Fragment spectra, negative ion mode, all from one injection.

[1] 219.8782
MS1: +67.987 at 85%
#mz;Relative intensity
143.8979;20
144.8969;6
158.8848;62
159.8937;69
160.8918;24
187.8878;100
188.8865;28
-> Likely inorganic or metal-containing ion. Confidence 0.80. tR 2271 s. Energy setting: 21.5.

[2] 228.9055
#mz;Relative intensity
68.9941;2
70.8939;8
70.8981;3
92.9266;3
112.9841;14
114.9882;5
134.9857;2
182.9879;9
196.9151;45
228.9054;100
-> Likely inorganic or metal-containing ion. Confidence 0.80. tR 2272 s. Energy setting: 21.5.

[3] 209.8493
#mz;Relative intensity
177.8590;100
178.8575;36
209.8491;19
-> Likely inorganic or metal-containing ion. A better scan would help confirm this. Confidence 0.78. tR 2272 s. Energy setting: 21.5.

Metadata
Sample origin: Solanum lycopersicum
Acquired on: Thermo Q Exactive Plus Orbitrap
Study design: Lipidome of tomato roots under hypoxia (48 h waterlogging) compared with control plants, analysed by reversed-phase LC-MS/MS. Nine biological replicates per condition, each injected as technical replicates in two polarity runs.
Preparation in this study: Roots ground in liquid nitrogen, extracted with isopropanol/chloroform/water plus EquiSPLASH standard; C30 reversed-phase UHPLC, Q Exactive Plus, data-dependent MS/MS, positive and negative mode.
Strain: Moneymaker
Extract: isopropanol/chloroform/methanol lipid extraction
Material: roots
Method: C30 reversed phase, negative mode
Treatment: hypoxia (48 h waterlogging)
Project: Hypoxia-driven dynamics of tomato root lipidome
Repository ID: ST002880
